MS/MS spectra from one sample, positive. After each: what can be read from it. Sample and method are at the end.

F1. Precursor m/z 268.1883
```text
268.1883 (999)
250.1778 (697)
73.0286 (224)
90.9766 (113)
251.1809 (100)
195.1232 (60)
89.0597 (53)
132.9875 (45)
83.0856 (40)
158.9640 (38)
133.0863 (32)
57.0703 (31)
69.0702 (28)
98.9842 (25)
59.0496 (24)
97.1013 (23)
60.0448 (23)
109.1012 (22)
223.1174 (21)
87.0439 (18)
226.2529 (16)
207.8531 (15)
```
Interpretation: Losses from the precursor: H2O to 250.1778. Fragments with one fitting formula: 89.0597 C4H9O2+, 83.0856 C6H11+, 73.0286 C3H5O2+. Formula candidates: C13H27NNaO3+ (75% of fragment height). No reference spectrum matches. Elutes at 309 s.

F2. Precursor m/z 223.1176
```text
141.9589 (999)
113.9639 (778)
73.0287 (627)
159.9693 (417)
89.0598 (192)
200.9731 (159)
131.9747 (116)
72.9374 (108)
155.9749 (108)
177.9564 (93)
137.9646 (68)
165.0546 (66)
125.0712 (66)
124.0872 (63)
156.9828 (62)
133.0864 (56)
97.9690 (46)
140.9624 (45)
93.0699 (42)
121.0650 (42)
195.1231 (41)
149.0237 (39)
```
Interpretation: Ion formula probably C9H19O6+. Much of the strong signal is not assigned to this ion. Elutes at 317 s.

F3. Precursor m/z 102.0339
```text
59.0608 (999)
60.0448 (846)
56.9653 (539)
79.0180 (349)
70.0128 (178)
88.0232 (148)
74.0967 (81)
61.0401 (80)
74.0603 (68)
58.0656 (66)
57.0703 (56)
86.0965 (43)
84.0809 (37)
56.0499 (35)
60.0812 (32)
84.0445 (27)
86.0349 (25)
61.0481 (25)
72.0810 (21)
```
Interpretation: No confident formula. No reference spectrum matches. Elutes at 313 s.

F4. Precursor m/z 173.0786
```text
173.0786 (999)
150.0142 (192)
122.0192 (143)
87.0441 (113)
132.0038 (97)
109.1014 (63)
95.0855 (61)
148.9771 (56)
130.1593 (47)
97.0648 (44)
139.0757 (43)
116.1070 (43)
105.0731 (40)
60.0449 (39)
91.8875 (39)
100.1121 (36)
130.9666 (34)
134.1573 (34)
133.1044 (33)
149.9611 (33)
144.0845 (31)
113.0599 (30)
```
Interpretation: The ion is C6H14NaO4+. Another ion of the same compound would help confirm this. Elutes at 316 s.

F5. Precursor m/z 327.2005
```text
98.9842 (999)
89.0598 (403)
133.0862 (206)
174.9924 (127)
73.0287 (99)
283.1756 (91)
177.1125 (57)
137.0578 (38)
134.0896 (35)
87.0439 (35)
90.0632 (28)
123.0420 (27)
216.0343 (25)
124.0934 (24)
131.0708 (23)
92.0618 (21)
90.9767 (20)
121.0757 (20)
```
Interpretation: The ion is C14H31O8+. Much of the strong signal is not assigned to this ion. Elutes at 315 s.

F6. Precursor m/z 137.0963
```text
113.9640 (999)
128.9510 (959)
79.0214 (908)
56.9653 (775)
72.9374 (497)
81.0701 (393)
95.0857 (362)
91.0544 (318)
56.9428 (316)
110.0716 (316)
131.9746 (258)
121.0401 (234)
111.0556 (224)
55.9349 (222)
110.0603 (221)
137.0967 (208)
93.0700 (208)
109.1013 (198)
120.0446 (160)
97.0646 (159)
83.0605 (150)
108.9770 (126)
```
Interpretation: C9H13O+; most likely C9H12O as [M+H]+. No structure assigned. Much of the strong signal is not assigned to this ion. Elutes at 312 s.

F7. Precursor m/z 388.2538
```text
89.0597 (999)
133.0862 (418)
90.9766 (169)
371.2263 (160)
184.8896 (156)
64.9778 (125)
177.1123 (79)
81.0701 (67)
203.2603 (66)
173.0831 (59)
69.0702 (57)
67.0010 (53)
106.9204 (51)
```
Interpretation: Likely Octaethylene glycol, OCCOCCOCCOCCOCCOCCOCCOCCO (C16H34O9, [M+NH4]+). Likely class: Organooxygen compounds. (p = 0.88). Elutes at 305 s.
Chance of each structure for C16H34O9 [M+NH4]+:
Octaethylene glycol, OCCOCCOCCOCCOCCOCCOCCOCCO, p=0.88
none of these, p=0.12
Peaks:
69.0702 C5H9+
81.0701 C6H9+
89.0597 C4H9O2+ from *CCOCCO
133.0862 C6H13O3+ from *CCOCCOCCO
177.1123 C8H17O4+ from *CCOCCOCCOCCO

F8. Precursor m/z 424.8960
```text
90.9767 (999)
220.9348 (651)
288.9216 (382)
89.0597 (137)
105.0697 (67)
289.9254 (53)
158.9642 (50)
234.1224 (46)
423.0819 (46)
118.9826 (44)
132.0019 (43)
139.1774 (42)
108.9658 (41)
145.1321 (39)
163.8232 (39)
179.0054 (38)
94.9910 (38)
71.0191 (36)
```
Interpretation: Fragments with one fitting formula: 105.0697 C8H9+, 89.0597 C4H9O2+. No confident formula. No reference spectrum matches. Elutes at 315 s.

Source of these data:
Acquired on: Q Exactive
Study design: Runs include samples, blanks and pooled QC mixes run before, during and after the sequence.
Sample metadata: run type: pooled QC; method: start of sequence
Dataset: Laboratory UC Berkeley Metabolomics
